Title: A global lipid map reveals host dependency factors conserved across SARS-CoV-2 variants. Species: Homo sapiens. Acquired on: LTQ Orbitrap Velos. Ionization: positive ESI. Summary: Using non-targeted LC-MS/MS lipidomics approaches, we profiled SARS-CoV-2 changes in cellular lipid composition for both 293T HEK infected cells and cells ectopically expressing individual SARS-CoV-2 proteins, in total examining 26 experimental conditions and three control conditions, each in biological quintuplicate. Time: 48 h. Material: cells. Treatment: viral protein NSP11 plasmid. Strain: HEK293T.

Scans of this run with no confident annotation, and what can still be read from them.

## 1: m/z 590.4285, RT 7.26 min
(121.066 257) = C8H9O+,(131.071 75) = C6H11O3+,(133.087 999),(147.081 111) = C10H11O+,(149.098 59),(165.092 326) = C10H13O2+,(177.113 270),(209.118 180) = C12H17O3+,(221.141 39),(247.207 497) = C17H27O+,(273.224 61),(291.233 733) = C19H31O2+,(335.261 56),(357.317 28),(447.265 46),(471.251 40),(545.142 28),(564.749 27)
Annotation: Tentatively CCCCCCCCCc1ccc(OCCOCCOCCOCCOCCOCCOCCOCCO)cc1 or a related isomer (C31H56O9, [M+NH4]+). Confidence 0.52.
Possible structures for C31H56O9 [M+NH4]+ (probability): CCCCCCCCCc1ccc(OCCOCCOCCOCCOCCOCCOCCOCCO)cc1 0.29; CCC(C)CCC(CC)c1ccc(OCCOCCOCCOCCOCCOCCOCCOCCO)cc1 0.04; CCCCCCC(C)(C)c1ccc(OCCOCCOCCOCCOCCOCCOCCOCCO)cc1 0.04; CCCCC(CCCC)c1ccc(OCCOCCOCCOCCOCCOCCOCCOCCO)cc1 0.03; none of these 0.60

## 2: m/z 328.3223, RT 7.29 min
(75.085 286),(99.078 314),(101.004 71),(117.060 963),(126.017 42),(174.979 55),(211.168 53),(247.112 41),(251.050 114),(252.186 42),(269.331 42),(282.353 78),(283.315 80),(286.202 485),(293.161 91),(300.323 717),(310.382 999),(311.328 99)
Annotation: Ion formula probably C20H42NO2+. Much of the strong signal is not assigned to this ion.

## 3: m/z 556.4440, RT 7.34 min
(97.101 63) = C7H13+,(99.117 71) = C7H15+,(111.117 61) = C8H15+,(113.133 55) = C8H17+,(117.091 85) = C6H13O2+,(131.071 57) = C6H11O3+,(133.086 999) = C6H13O3+,(169.195 62) = C12H25+,(177.113 310) = C8H17O4+,(221.138 36),(257.247 39),(327.203 39),(349.837 22),(363.353 20),(371.229 38),(519.217 20),(539.410 38),(542.076 23)
Annotation: Tentatively Octaethylene glycol monododecyl ether, CCCCCCCCCCCCOCCOCCOCCOCCOCCOCCOCCOCCO or a related isomer (C28H58O9, [M+NH4]+). Confidence 0.70.
Possible structures for C28H58O9 [M+NH4]+ (probability): Octaethylene glycol monododecyl ether, CCCCCCCCCCCCOCCOCCOCCOCCOCCOCCOCCOCCO 0.70; none of these 0.30

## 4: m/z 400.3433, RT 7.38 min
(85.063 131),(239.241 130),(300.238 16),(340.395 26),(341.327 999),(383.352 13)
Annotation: Ion formula probably C23H46NO4+. A better scan would help confirm this.

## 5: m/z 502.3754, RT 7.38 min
(121.065 396) = C8H9O+,(131.070 43) = C6H11O3+,(133.086 999),(147.081 116) = C10H11O+,(149.096 69) = C10H13O+,(165.092 661) = C10H13O2+,(177.113 329),(191.107 31),(209.118 310) = C12H17O3+,(247.207 417) = C17H27O+,(271.154 111) = C14H23O5+,(273.222 62) = C19H29O+,(291.233 773),(315.181 92) = C16H27O6+ (loss of C11H25NO),(335.258 80),(340.036 33),(359.208 487) = C18H31O7+ (loss of C9H21N),(485.347 86) = C27H49O7+ (loss of NH3)
Annotation: Tentatively CCCCCCCCCc1ccc(OCCOCCOCCOCCOCCOCCO)cc1 or a related isomer (C27H48O7, [M+NH4]+). Confidence 0.52.
Possible structures for C27H48O7 [M+NH4]+ (probability): CCCCCCCCCc1ccc(OCCOCCOCCOCCOCCOCCO)cc1 0.37; CCCCCCC(C)(C)c1ccc(OCCOCCOCCOCCOCCOCCO)cc1 0.29; CCC(C)CCC(CC)c1ccc(OCCOCCOCCOCCOCCOCCO)cc1 0.04; none of these 0.30

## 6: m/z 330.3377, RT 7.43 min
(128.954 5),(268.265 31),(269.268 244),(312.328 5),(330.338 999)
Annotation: Ion formula C20H44NO2+; adduct and structure open. A better scan would help confirm this.

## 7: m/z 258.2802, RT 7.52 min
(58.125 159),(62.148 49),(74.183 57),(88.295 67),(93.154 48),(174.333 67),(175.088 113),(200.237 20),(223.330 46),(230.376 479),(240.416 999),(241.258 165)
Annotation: Ion formula probably C16H36NO+. Much of the strong signal is not assigned to this ion.

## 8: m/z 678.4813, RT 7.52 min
(121.066 111) = C8H9O+,(131.071 135) = C6H11O3+,(133.086 999) = C6H13O3+,(138.882 52),(147.081 143) = C10H11O+,(163.113 57),(165.092 175) = C10H13O2+,(177.113 232) = C8H17O4+,(184.075 86),(201.043 58),(209.119 102) = C12H17O3+,(247.207 455) = C17H27O+,(291.234 747) = C19H31O2+,(313.064 51),(324.006 57),(465.392 61),(494.724 62),(560.715 74)
Annotation: Tentatively CCCCCCCCCc1ccc(OCCOCCOCCOCCOCCOCCOCCOCCOCCOCCO)cc1 or a related isomer (C35H64O11, [M+NH4]+). Class: Phenol ethers. Confidence 0.52.
Possible structures for C35H64O11 [M+NH4]+ (probability): CCCCCCCCCc1ccc(OCCOCCOCCOCCOCCOCCOCCOCCOCCOCCO)cc1 0.34; CC(C)CC(C)CC(C)c1ccc(OCCOCCOCCOCCOCCOCCOCCOCCOCCOCCO)cc1 0.06; CCC(C)CCC(CC)c1ccc(OCCOCCOCCOCCOCCOCCOCCOCCOCCOCCO)cc1 0.06; CCCCCCC(C)(C)c1ccc(OCCOCCOCCOCCOCCOCCOCCOCCOCCOCCO)cc1 0.04; CC(C)CCCCCCc1ccc(OCCOCCOCCOCCOCCOCCOCCOCCOCCOCCO)cc1 0.03; none of these 0.47

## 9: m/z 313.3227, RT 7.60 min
(95.086 9),(109.102 8),(257.247 12),(268.265 531) = C17H34NO+ (loss of C2H7N),(313.323 999) = C19H41N2O+ (precursor)
Annotation: Likely formula C19H40N2O ([M+H]+, ion C19H41N2O+). Confidence 0.89.
Possible structures for C19H40N2O [M+H]+ (probability): N-[3-(dimethylamino)propyl]tetradecanamide, CCCCCCCCCCCCCC(=O)NCCCN(C)C 0.43; N-[2-(dimethylamino)ethyl]pentadecanamide, CCCCCCCCCCCCCCC(=O)NCCN(C)C 0.18; N-[2-(dimethylamino)ethyl]-N-methyltetradecanamide, CCCCCCCCCCCCCC(=O)N(C)CCN(C)C 0.08; N-[3-(dimethylamino)propyl]-2-hexyloctanamide, CCCCCCC(CCCCCC)C(=O)NCCCN(C)C 0.06; none of these 0.25

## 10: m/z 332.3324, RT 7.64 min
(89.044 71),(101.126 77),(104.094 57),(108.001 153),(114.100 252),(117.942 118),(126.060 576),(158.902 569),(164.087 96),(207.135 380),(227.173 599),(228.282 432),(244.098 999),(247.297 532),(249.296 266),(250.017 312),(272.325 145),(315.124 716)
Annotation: Ion formula probably C23H42N+. A better scan would help confirm this. Much of the strong signal is not assigned to this ion.

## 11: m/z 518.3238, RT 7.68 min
(104.107 555) = C5H14NO+,(146.982 67) = C2H5NaO4P+,(313.275 47) = C19H37O3+,(459.250 999) = C21H41NaO7P+ (loss of C3H9N),(518.324 107) = C24H50NNaO7P+ (precursor)
Annotation: Probably LPC 16:0, C24H50NO7P, as [M+Na]+. Confidence 0.73.

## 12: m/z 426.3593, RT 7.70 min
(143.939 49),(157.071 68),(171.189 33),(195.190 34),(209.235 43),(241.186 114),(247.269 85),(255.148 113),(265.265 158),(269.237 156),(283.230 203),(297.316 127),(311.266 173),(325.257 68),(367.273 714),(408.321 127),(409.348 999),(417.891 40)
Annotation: Ion formula probably C25H48NO4+. A better scan would help confirm this. Much of the strong signal is not assigned to this ion.

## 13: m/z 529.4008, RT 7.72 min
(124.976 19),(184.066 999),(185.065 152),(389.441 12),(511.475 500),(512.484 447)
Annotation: Ion formula probably C32H53N2O4+. A better scan would help confirm this. Much of the strong signal is not assigned to this ion.

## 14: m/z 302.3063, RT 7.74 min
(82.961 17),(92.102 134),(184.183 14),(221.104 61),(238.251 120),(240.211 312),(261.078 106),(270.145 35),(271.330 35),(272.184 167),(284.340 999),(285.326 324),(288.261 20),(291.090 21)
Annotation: Ion formula probably C18H40NO2+. Much of the strong signal is not assigned to this ion.

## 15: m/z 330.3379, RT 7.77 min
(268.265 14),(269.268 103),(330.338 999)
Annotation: Ion formula C20H44NO2+; adduct and structure open. A better scan would help confirm this.

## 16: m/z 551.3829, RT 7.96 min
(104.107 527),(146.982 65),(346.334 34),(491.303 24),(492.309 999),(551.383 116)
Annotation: Precursor loses C3H9N to 492.309. Fragments with one fitting formula: 104.107 C5H14NO+.

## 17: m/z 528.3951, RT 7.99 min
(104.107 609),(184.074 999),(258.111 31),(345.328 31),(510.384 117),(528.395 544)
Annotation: Precursor loses H2O to 510.384. Fragments with one fitting formula: 104.107 C5H14NO+.

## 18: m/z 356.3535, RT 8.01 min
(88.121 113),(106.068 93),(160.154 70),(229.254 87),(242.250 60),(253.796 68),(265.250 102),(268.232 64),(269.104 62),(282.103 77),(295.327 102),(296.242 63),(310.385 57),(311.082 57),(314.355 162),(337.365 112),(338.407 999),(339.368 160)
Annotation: Ion formula probably C22H46NO2+. Much of the strong signal is not assigned to this ion.

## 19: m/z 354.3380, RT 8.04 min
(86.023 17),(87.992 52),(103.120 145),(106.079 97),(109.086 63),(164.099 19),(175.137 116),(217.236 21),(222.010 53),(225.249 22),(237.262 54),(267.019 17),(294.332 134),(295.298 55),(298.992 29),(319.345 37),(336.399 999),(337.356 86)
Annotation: Ion formula probably C22H44NO2+. A better scan would help confirm this. Much of the strong signal is not assigned to this ion.

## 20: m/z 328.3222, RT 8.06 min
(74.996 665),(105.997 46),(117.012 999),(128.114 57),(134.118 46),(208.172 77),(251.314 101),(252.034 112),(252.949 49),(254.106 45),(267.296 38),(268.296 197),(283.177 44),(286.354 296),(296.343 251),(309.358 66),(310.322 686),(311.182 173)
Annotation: Ion formula probably C20H42NO2+. Much of the strong signal is not assigned to this ion.

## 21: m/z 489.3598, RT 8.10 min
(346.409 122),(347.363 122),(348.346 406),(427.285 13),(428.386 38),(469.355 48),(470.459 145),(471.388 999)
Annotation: Ion formula C30H49O5+; adduct and structure open. A better scan would help confirm this. Much of the strong signal is not assigned to this ion.

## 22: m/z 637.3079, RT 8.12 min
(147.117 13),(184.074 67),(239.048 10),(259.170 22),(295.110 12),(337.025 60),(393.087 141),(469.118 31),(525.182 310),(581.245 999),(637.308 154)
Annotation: Precursor loses C4H8 to 581.245. Candidate ion formulas, none certain: C28H46N4NaO11+ 0.33.

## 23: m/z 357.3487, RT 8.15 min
(296.247 13),(296.296 999) = C19H38NO+ (loss of C2H7NO),(296.354 11),(357.351 141) = C21H45N2O2+ (precursor)
Annotation: Tentatively 3-(hexadecanoylamino)-N,N-dimethylpropan-1-amine oxide, CCCCCCCCCCCCCCCC(=O)NCCC[N+](C)(C)[O-] or a related isomer (C21H44N2O2, [M+H]+). Confidence 0.50.
Possible structures for C21H44N2O2 [M+H]+ (probability): 3-(hexadecanoylamino)-N,N-dimethylpropan-1-amine oxide, CCCCCCCCCCCCCCCC(=O)NCCC[N+](C)(C)[O-] 0.50; none of these 0.50

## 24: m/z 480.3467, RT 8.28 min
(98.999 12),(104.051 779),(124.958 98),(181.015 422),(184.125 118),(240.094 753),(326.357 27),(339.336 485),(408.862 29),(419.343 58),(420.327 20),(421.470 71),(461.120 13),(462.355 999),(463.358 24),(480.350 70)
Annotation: Ion formula C24H51NO6P+; adduct and structure open. A better scan would help confirm this.

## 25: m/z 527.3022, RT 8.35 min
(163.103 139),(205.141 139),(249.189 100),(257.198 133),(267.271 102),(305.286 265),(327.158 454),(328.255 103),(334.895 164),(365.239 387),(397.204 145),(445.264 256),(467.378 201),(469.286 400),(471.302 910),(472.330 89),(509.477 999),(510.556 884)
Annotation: Ion formula probably C31H43O7+. A better scan would help confirm this. Much of the strong signal is not assigned to this ion.
